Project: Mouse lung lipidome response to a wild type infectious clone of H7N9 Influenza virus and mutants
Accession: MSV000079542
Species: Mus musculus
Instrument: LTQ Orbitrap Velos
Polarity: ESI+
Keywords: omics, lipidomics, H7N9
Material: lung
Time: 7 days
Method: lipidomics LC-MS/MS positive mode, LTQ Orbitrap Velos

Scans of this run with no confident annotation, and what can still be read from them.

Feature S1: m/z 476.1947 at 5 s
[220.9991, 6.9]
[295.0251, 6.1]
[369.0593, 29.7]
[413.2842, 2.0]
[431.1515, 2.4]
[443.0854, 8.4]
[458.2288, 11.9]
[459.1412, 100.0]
Likely siloxane background ion. This scan alone may not settle the call. (p = 0.93)

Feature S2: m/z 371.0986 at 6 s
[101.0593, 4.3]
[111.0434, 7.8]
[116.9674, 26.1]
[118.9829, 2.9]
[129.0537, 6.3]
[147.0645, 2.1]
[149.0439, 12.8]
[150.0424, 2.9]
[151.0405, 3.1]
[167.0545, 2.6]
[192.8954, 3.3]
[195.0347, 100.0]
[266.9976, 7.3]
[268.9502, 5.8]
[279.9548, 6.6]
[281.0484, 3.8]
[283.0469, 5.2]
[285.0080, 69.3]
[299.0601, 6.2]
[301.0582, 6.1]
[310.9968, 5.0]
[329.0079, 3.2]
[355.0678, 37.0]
Likely siloxane background ion. (p = 0.95)

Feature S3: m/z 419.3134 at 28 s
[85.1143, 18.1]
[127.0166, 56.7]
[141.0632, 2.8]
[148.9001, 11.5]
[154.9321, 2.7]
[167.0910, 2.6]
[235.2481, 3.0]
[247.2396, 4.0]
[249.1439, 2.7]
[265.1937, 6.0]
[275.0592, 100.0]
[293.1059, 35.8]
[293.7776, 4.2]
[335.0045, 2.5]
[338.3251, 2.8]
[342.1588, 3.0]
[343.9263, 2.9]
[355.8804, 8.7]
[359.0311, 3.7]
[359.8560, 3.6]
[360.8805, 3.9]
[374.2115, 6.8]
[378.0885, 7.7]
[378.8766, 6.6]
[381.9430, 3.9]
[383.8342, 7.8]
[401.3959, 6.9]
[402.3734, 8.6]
Ion formula probably C26H43O4+. Much of the strong signal is not assigned to this ion.

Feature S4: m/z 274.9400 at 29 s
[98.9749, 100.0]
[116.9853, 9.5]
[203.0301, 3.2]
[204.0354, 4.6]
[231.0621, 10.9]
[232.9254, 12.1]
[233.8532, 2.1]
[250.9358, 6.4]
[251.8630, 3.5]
Likely inorganic or metal-containing ion. (p = 0.80)

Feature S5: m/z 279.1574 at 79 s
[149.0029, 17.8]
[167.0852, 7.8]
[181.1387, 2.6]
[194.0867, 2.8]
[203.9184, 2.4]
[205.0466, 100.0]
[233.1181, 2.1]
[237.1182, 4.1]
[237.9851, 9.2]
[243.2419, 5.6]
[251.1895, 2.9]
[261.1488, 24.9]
Ion formula probably C16H23O4+. Much of the strong signal is not assigned to this ion.

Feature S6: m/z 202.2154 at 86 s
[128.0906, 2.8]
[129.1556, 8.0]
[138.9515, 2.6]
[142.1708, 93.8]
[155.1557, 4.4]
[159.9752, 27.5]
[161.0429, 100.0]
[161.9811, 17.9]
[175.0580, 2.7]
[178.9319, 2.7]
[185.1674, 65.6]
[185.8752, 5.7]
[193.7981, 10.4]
Ion formula probably C12H28NO+. Much of the strong signal is not assigned to this ion.

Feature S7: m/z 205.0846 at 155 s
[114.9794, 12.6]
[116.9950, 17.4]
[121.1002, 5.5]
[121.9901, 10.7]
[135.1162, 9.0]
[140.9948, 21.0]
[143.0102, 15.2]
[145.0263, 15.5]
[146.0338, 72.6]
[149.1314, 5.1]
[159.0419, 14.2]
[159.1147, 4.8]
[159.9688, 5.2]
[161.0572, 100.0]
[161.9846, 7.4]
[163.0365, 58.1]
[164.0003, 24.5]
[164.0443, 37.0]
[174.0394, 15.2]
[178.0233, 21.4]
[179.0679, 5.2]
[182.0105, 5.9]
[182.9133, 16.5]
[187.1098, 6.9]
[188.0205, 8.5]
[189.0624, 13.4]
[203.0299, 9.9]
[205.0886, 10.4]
Ion formula probably C12H13O3+. The call may need more than this one scan.

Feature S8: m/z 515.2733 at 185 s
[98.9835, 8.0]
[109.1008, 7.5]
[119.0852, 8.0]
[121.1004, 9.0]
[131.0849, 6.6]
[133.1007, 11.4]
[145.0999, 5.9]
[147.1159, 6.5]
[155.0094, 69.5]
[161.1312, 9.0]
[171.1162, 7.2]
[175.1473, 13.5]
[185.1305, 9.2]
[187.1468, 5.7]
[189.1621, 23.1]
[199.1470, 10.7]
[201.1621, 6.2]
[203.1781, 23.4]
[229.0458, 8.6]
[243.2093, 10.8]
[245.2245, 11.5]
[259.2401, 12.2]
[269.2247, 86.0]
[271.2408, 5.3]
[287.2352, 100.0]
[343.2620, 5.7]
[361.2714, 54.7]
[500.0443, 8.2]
Ion formula probably C26H44O8P+. (p = 0.82).
Peak formulas, by exact mass: 361.2714 = C23H37O3+ (loss of C3H7O5P); 343.2620 = C23H35O2+ (loss of C3H9O6P); 287.2352 = C20H31O+; 271.2408 = C20H31+; 269.2247 = C20H29+; 259.2401 = C19H31+; 245.2245 = C18H29+; 243.2093 = C18H27+; 229.0458 = C6H14O7P+; 203.1781 = C15H23+; 201.1621 = C15H21+; 199.1470 = C15H19+; 189.1621 = C14H21+; 187.1468 = C14H19+; 185.1305 = C14H17+; 175.1473 = C13H19+; 171.1162 = C13H15+; 161.1312 = C12H17+; 155.0094 = C3H8O5P+; 147.1159 = C11H15+; 145.0999 = C11H13+; 133.1007 = C10H13+; 131.0849 = C10H11+; 121.1004 = C9H13+; 119.0852 = C9H11+; 109.1008 = C8H13+; 98.9835 = H4O4P+
